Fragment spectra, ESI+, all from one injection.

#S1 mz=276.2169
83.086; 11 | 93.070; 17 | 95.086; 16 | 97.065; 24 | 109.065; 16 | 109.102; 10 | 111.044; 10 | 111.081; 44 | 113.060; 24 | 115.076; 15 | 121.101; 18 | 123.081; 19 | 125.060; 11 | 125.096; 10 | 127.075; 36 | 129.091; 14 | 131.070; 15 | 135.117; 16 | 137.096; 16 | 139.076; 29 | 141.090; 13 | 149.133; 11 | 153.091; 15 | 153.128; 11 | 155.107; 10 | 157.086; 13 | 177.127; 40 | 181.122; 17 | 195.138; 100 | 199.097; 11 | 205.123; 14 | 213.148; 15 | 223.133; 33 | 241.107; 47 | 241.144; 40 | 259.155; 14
Ion C14H30NO4+, likely [M+NH4]+ of C14H26O4; structure open. Retention 5.7 min.
Assigned peaks: m/z 83.086 C6H11+; m/z 93.070 C7H9+; m/z 95.086 C7H11+; m/z 97.065 C6H9O+; m/z 109.065 C7H9O+; m/z 109.102 C8H13+; m/z 111.044 C6H7O2+; m/z 111.081 C7H11O+; m/z 113.060 C6H9O2+; m/z 115.076 C6H11O2+; m/z 125.060 C7H9O2+; m/z 125.096 C8H13O+; m/z 127.075 C7H11O2+; m/z 129.091 C7H13O2+; m/z 131.070 C6H11O3+; m/z 135.117 C10H15+; m/z 139.076 C8H11O2+; m/z 149.133 C11H17+; m/z 177.127 C12H17O+; m/z 181.122 C11H17O2+; m/z 195.138 C12H19O2+; m/z 213.148 C12H21O3+

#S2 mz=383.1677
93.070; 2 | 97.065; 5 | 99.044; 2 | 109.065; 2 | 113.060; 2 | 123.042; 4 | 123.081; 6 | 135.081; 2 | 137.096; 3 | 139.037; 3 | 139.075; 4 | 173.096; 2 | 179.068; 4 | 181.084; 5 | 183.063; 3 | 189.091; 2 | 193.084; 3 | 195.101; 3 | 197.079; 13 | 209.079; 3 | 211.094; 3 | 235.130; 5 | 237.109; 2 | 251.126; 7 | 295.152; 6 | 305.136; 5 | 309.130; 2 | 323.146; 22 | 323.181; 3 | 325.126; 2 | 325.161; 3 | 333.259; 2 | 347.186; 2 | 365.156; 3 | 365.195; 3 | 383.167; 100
Ion formula probably C17H28NaO8+. Retention 5.7 min.
Assigned peaks: m/z 93.070 C7H9+; m/z 97.065 C6H9O+; m/z 99.044 C5H7O2+; m/z 109.065 C7H9O+; m/z 113.060 C6H9O2+; m/z 123.042 C5H8NaO2+; m/z 135.081 C9H11O+; m/z 139.037 C5H8NaO3+; m/z 139.075 C8H11O2+; m/z 173.096 C12H13O+; m/z 179.068 C8H12NaO3+; m/z 181.084 C8H14NaO3+; m/z 183.063 C7H12NaO4+; m/z 189.091 C12H13O2+; m/z 193.084 C9H14NaO3+; m/z 195.101 C9H16NaO3+; m/z 197.079 C8H14NaO4+; m/z 209.079 C9H14NaO4+; m/z 211.094 C9H16NaO4+; m/z 235.130 C12H20NaO3+; m/z 251.126 C12H20NaO4+; m/z 295.152 C14H24NaO5+; m/z 305.136 C15H22NaO5+; m/z 309.130 C14H22NaO6+; m/z 323.146 C15H24NaO6+; m/z 325.126 C14H22NaO7+; m/z 325.161 C15H26NaO6+; m/z 365.156 C17H26NaO7+; m/z 383.167 C17H28NaO8+ precursor

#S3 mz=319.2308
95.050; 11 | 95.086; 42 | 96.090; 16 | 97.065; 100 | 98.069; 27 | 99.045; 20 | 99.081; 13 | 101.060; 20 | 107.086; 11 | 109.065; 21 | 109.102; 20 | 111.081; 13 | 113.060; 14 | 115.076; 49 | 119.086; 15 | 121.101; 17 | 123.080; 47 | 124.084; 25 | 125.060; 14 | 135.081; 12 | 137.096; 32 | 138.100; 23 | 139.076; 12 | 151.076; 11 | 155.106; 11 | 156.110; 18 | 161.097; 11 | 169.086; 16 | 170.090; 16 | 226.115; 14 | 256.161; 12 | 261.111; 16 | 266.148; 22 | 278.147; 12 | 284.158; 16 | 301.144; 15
Fragments with one fitting formula: 119.086 C9H11+, 109.102 C8H13+, 107.086 C8H11+, 101.060 C5H9O2+, 99.081 C6H11O+, 99.045 C5H7O2+, 95.086 C7H11+. Tentative formulas, best first: C17H35O3S+ (61% of fragment height). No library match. Retention 5.8 min.

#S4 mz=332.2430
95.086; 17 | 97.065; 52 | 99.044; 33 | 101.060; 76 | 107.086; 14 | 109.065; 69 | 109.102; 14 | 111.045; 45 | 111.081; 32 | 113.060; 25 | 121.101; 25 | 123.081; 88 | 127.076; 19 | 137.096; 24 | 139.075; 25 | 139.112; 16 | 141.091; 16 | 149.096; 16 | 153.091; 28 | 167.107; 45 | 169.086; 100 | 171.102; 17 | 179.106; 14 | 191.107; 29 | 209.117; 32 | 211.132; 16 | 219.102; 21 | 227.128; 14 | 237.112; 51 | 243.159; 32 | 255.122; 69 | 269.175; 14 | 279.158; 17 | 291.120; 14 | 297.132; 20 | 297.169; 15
Fragments with one fitting formula: 109.102 C8H13+, 107.086 C8H11+, 95.086 C7H11+. Tentative formulas, best first: C17H34NO5+ (76% of fragment height). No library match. Retention 5.6 min.

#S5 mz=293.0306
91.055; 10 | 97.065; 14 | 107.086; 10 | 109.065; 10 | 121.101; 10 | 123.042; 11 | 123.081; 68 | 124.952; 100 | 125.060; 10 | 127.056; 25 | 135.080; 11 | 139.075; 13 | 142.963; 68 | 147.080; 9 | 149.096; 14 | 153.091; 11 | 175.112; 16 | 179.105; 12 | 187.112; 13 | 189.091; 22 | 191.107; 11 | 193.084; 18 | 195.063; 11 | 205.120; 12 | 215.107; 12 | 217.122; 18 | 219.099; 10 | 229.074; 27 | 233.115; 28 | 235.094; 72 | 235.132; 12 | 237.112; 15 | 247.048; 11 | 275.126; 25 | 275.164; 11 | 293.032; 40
Fragments with one fitting formula: 91.055 C7H7+. No formula scored well. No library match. Retention 5.6 min.

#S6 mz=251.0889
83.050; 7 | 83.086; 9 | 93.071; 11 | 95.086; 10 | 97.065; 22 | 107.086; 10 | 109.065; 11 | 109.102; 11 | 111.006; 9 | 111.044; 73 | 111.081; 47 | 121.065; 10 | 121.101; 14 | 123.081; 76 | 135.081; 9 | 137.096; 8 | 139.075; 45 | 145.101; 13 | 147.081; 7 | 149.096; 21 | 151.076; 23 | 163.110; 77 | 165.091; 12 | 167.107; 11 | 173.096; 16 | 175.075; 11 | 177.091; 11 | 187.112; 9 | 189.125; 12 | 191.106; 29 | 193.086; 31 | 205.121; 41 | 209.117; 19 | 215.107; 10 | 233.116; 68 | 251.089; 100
Ion formula probably C11H16NaO5+. Retention 5.5 min.
Assigned peaks: m/z 83.050 C5H7O+; m/z 83.086 C6H11+; m/z 93.071 C7H9+; m/z 95.086 C7H11+; m/z 97.065 C6H9O+; m/z 107.086 C8H11+; m/z 109.065 C7H9O+; m/z 109.102 C8H13+; m/z 111.006 C3H4NaO3+; m/z 111.044 C6H7O2+; m/z 111.081 C7H11O+; m/z 121.065 C8H9O+; m/z 135.081 C9H11O+; m/z 139.075 C8H11O2+; m/z 147.081 C10H11O+; m/z 149.096 C10H13O+; m/z 151.076 C9H11O2+; m/z 163.110 C9H16NaO+; m/z 165.091 C10H13O2+; m/z 167.107 C10H15O2+; m/z 175.075 C11H11O2+; m/z 177.091 C11H13O2+; m/z 193.086 C11H13O3+; m/z 251.089 C11H16NaO5+ precursor

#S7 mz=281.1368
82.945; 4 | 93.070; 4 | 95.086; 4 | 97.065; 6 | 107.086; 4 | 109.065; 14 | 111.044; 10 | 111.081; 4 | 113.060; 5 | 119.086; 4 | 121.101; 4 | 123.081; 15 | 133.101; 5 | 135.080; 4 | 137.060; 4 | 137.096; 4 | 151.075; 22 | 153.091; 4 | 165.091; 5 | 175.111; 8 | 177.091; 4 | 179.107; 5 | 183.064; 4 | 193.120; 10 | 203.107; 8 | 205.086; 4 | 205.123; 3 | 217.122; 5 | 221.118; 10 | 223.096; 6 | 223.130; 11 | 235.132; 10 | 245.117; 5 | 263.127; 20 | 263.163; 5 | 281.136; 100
Mass differences fit H2O to 263.127, 2 H2O to 245.117, CH2O2 to 235.132, C2H4O2 to 221.118. Fragments with one fitting formula: 133.101 C10H13+, 119.086 C9H11+, 107.086 C8H11+, 95.086 C7H11+, 93.070 C7H9+. No formula scored well. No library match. Retention 5.8 min.

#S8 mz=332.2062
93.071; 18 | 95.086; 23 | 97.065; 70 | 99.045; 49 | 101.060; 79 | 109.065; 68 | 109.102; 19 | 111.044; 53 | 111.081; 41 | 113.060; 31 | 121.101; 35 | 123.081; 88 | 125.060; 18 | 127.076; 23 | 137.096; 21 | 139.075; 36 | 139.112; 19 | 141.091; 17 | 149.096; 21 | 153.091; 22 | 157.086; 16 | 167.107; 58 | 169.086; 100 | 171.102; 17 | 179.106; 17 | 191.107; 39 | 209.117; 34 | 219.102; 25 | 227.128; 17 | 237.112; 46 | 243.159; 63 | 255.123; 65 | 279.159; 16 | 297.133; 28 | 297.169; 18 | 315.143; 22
Mass differences fit H2O + NH3 to 297.169. Tentative formulas, best first: C16H30NO6+ (88% of fragment height). If C16H30NO6+: main product ions: 297.169 C16H25O5+, 279.159 C16H23O4+, 255.123 C13H19O5+, 243.159 C13H23O4+, 237.112 C13H17O4+, 227.128 C12H19O4+, 219.102 C13H15O3+, 179.106 C11H15O2+, 171.102 C9H15O3+, 169.086 C9H13O3+, 167.107 C10H15O2+, 157.086 C8H13O3+, 153.091 C9H13O2+, 149.096 C10H13O+, 141.091 C8H13O2+, 139.112 C9H15O+, 139.075 C8H11O2+, 127.076 C7H11O2+, 125.060 C7H9O2+, 113.060 C6H9O2+, 111.081 C7H11O+, 111.044 C6H7O2+, 109.102 C8H13+, 109.065 C7H9O+, 101.060 C5H9O2+, 99.045 C5H7O2+, 97.065 C6H9O+, 95.086 C7H11+, 93.071 C7H9+. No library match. Retention 5.6 min.

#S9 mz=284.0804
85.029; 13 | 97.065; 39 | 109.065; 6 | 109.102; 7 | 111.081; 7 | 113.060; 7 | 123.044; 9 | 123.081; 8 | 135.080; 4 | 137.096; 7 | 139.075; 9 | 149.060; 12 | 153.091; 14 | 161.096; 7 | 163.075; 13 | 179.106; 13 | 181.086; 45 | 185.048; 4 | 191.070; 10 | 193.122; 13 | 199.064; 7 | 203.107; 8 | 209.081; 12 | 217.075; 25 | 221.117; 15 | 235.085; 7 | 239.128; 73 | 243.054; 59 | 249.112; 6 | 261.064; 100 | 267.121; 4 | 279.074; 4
Reads as calcium adduct ion (CaC8H21N2O4Cl+). Retention 5.6 min.

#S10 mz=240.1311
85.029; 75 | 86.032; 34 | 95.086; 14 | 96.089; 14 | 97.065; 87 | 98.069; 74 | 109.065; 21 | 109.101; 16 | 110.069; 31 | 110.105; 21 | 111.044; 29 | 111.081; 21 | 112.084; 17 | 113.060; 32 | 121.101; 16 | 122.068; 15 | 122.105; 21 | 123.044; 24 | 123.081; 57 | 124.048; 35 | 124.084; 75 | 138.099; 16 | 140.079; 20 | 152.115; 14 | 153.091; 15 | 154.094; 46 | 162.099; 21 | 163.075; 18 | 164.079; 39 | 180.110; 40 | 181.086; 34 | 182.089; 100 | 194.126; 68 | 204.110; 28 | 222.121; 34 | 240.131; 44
Composition C13H19O4+; not identified further. What was isolated is the M+1 isotope of that ion. Retention 5.7 min.

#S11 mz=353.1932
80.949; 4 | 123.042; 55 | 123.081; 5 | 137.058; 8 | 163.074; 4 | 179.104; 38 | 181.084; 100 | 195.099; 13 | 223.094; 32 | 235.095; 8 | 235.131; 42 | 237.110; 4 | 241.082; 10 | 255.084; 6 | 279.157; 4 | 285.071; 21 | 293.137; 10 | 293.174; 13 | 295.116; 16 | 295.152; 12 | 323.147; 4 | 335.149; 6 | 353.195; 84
Ion C17H30NaO6+, likely [M+Na]+ of C17H30O6; structure open. Retention 5.4 min.
Assigned peaks: m/z 123.042 C5H8NaO2+; m/z 137.058 C6H10NaO2+; m/z 163.074 C8H12NaO2+; m/z 179.104 C9H16NaO2+; m/z 181.084 C8H14NaO3+; m/z 195.099 C9H16NaO3+; m/z 223.094 C10H16NaO4+; m/z 235.095 C11H16NaO4+; m/z 235.131 C12H20NaO3+; m/z 237.110 C11H18NaO4+; m/z 255.084 C10H16NaO6+; m/z 279.157 C14H24NaO4+; m/z 293.137 C14H22NaO5+; m/z 293.174 C15H26NaO4+; m/z 295.116 C13H20NaO6+; m/z 295.152 C14H24NaO5+; m/z 323.147 C15H24NaO6+; m/z 353.195 C17H30NaO6+ precursor

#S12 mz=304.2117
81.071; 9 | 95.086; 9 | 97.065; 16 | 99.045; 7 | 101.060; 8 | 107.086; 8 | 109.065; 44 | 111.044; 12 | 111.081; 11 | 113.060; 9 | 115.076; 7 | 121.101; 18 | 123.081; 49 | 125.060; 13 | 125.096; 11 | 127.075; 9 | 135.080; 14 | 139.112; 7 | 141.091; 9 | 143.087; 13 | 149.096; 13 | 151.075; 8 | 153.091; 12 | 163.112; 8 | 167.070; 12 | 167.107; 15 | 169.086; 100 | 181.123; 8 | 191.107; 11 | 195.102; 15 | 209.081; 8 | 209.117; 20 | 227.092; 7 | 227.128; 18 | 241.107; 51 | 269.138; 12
Fragments with one fitting formula: 107.086 C8H11+, 101.060 C5H9O2+, 95.086 C7H11+, 81.071 C6H9+. No formula scored well. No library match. Retention 5.6 min.

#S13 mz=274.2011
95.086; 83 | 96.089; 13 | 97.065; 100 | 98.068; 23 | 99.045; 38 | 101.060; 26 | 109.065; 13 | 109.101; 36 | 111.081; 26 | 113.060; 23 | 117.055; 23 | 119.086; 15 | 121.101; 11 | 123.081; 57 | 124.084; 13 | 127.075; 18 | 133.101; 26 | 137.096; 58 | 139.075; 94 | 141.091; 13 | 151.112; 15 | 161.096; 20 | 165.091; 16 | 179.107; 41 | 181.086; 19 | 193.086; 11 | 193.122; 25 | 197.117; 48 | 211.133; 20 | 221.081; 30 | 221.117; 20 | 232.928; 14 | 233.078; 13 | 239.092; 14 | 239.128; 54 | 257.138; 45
Ion C14H28NO4+, likely [M+NH4]+ of C14H24O4; structure open. Retention 5.6 min.
Assigned peaks: m/z 95.086 C7H11+; m/z 97.065 C6H9O+; m/z 99.045 C5H7O2+; m/z 101.060 C5H9O2+; m/z 109.065 C7H9O+; m/z 109.101 C8H13+; m/z 111.081 C7H11O+; m/z 113.060 C6H9O2+; m/z 117.055 C5H9O3+; m/z 119.086 C9H11+; m/z 127.075 C7H11O2+; m/z 133.101 C10H13+; m/z 139.075 C8H11O2+; m/z 141.091 C8H13O2+; m/z 161.096 C11H13O+; m/z 179.107 C11H15O2+; m/z 193.122 C12H17O2+; m/z 197.117 C11H17O3+; m/z 211.133 C12H19O3+

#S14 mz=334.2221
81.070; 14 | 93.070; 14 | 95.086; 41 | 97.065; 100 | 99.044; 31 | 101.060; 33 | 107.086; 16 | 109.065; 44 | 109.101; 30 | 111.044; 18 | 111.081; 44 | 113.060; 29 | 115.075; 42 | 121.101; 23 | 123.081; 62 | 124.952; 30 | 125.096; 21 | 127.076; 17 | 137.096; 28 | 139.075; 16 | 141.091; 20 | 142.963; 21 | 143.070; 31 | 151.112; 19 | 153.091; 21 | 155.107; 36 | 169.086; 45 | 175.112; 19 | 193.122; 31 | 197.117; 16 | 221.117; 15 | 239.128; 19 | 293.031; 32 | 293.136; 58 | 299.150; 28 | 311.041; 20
Ion formula probably C16H32NO6+. Retention 5.8 min.
Assigned peaks: m/z 81.070 C6H9+; m/z 93.070 C7H9+; m/z 95.086 C7H11+; m/z 97.065 C6H9O+; m/z 99.044 C5H7O2+; m/z 101.060 C5H9O2+; m/z 107.086 C8H11+; m/z 109.065 C7H9O+; m/z 109.101 C8H13+; m/z 111.044 C6H7O2+; m/z 111.081 C7H11O+; m/z 113.060 C6H9O2+; m/z 115.075 C6H11O2+; m/z 125.096 C8H13O+; m/z 127.076 C7H11O2+; m/z 139.075 C8H11O2+; m/z 141.091 C8H13O2+; m/z 143.070 C7H11O3+; m/z 151.112 C10H15O+; m/z 153.091 C9H13O2+; m/z 155.107 C9H15O2+; m/z 169.086 C9H13O3+; m/z 175.112 C12H15O+; m/z 221.117 C13H17O3+; m/z 239.128 C13H19O4+

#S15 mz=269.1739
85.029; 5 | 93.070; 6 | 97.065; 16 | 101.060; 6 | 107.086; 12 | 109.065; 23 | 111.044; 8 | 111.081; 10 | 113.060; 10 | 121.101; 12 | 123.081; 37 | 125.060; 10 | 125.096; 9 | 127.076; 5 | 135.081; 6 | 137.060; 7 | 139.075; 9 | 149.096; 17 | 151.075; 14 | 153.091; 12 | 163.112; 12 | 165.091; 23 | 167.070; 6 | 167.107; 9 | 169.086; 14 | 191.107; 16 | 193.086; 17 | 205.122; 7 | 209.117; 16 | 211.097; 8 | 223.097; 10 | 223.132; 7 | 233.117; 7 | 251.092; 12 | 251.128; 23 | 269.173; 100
Mass differences fit C2H6O to 223.132. Tentative formulas, best first: C15H25O4+ (80% of fragment height). If C15H25O4+: peaks explained: 211.097 C11H15O4+, 209.117 C12H17O3+, 205.122 C13H17O2+, 191.107 C12H15O2+, 169.086 C9H13O3+, 167.107 C10H15O2+, 167.070 C9H11O3+, 165.091 C10H13O2+, 163.112 C11H15O+, 153.091 C9H13O2+, 151.075 C9H11O2+, 149.096 C10H13O+, 139.075 C8H11O2+, 137.060 C8H9O2+, 135.081 C9H11O+, 127.076 C7H11O2+, 125.096 C8H13O+, 125.060 C7H9O2+, 113.060 C6H9O2+, 111.081 C7H11O+, 111.044 C6H7O2+, 109.065 C7H9O+, 107.086 C8H11+, 101.060 C5H9O2+, 97.065 C6H9O+, 93.070 C7H9+, 85.029 C4H5O2+. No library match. Retention 5.4 min.

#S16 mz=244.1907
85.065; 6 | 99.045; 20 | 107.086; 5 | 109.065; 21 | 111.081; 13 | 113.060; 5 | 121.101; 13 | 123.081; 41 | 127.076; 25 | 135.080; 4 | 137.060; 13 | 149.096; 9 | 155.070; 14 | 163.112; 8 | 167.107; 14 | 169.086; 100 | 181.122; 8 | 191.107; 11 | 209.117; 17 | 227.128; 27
Composition C13H26NO3+; not identified further. Some main peaks are unassigned, so the spectrum may be mixed. Retention 5.5 min.

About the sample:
Mass spectrometer: Q Exactive
Sample metadata: run type: blank; method: IODA acquisition, positive mode
Data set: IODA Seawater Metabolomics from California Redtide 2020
